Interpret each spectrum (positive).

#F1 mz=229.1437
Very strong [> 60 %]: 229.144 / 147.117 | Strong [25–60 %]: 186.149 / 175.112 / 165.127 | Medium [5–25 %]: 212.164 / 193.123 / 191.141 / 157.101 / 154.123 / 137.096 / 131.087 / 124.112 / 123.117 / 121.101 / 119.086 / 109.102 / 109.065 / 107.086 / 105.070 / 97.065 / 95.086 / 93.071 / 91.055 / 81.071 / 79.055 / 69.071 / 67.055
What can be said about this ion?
Likely the lipid FA 12:2;O2 (C12H20O4, [M+H]+). Confidence 0.73. RT 3.4 min.
Peak assignments: 67.055 C5H7+; 69.071 C5H9+; 79.055 C6H7+; 81.071 C6H9+; 91.055 C7H7+; 93.071 C7H9+; 95.086 C7H11+; 97.065 C6H9O+; 105.070 C8H9+; 107.086 C8H11+; 109.065 C7H9O+; 109.102 C8H13+; 119.086 C9H11+; 131.087 C10H11+ (loss of C2H10O4); 137.096 C9H13O+ (loss of C3H8O3); 147.117 C11H15+ (loss of CH6O4); 157.101 C12H13+ (loss of H8O4); 165.127 C11H17O+ (loss of CH2O2 + H2O); 175.112 C12H15O+ (loss of 3 H2O); 193.123 C12H17O2+ (loss of 2 H2O); 229.144 C12H21O4+ precursor

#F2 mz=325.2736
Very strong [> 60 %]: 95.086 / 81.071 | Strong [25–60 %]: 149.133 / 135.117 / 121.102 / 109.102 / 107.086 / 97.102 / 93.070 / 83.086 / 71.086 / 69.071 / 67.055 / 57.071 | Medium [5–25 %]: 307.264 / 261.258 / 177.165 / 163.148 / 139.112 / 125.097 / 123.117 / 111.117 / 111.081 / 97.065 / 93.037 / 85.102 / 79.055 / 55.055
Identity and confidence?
Ion C20H37O3+, likely [M+H-H2O]+ of C20H38O4; structure open. Confidence 0.89. RT 7.3 min.
Peak assignments: 55.055 C4H7+; 57.071 C4H9+; 67.055 C5H7+; 69.071 C5H9+; 71.086 C5H11+; 79.055 C6H7+; 81.071 C6H9+; 83.086 C6H11+; 85.102 C6H13+; 93.070 C7H9+; 95.086 C7H11+; 97.065 C6H9O+; 97.102 C7H13+; 107.086 C8H11+; 109.102 C8H13+; 111.081 C7H11O+; 111.117 C8H15+; 125.097 C8H13O+; 135.117 C10H15+; 139.112 C9H15O+; 149.133 C11H17+; 163.148 C12H19+; 177.165 C13H21+; 261.258 C19H33+ (loss of CH2O2 + H2O); 307.264 C20H35O2+ (loss of H2O)

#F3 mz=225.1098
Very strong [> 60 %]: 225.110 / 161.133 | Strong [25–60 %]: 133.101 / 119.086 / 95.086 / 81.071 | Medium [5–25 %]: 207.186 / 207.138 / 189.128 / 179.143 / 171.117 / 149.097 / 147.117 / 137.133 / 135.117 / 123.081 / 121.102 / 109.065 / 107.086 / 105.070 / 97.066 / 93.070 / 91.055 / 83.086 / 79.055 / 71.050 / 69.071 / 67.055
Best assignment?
The ion is C10H18NaO4+. This ion alone may not settle the call. Confidence 0.98. RT 3.8 min.
Peak assignments: 67.055 C5H7+; 69.071 C5H9+; 71.050 C4H7O+; 79.055 C6H7+; 81.071 C6H9+; 83.086 C6H11+; 91.055 C7H7+; 93.070 C7H9+; 95.086 C7H11+; 97.066 C6H9O+; 105.070 C8H9+; 107.086 C8H11+; 109.065 C7H9O+; 119.086 C9H11+; 123.081 C8H11O+; 133.101 C10H13+ (loss of H5NaO4); 149.097 C10H13O+ (loss of H5NaO3); 225.110 C10H18NaO4+ precursor

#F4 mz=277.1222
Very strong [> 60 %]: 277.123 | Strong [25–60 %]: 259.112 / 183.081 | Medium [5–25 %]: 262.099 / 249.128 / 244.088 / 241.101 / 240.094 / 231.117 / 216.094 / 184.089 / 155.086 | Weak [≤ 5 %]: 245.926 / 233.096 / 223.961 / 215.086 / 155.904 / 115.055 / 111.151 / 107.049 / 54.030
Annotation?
Ion C19H17O2+, likely [M+H]+ of C19H16O2; structure open. Confidence 0.99. RT 8.8 min.
Peak assignments: 107.049 C7H7O+; 115.055 C9H7+; 155.086 C12H11+; 183.081 C13H11O+ (loss of C6H6O); 184.089 C13H12O+•; 215.086 C17H11+ (loss of C2H6O2); 216.094 C17H12+•; 231.117 C18H15+ (loss of CH2O2); 244.088 C18H12O+•; 249.128 C18H17O+ (loss of CO); 262.099 C18H14O2+•; 277.123 C19H17O2+ precursor
Structure candidates for C19H16O2 [M+H]+, most likely first: 2-[2-(2-hydroxyphenyl)-3-methylphenyl]phenol, Cc1cccc(-c2ccccc2O)c1-c1ccccc1O: 11%; 2-[3-(2-hydroxyphenyl)-2-methylphenyl]phenol, Cc1c(-c2ccccc2O)cccc1-c1ccccc1O: 10%; not listed: 79%

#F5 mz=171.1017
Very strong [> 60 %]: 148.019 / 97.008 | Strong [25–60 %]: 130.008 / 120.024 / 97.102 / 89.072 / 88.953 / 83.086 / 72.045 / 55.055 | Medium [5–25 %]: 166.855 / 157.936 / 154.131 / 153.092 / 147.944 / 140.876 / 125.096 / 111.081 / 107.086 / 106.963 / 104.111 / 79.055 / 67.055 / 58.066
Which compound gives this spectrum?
The ion is C9H15O3+. Some main peaks are unassigned, so the spectrum may be mixed. RT 3.3 min.

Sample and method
Organism: Homo sapiens
MS platform: Q Exactive
Study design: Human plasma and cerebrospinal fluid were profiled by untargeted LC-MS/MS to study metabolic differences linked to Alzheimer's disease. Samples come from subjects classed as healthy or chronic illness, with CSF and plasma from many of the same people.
Clinical group: healthy
Extract: methanol-water (4:1)
Method: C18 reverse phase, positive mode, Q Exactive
Material: cerebrospinal fluid
Project: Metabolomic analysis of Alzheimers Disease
Keywords: Alzheimer's, Plasma, CSF
Repository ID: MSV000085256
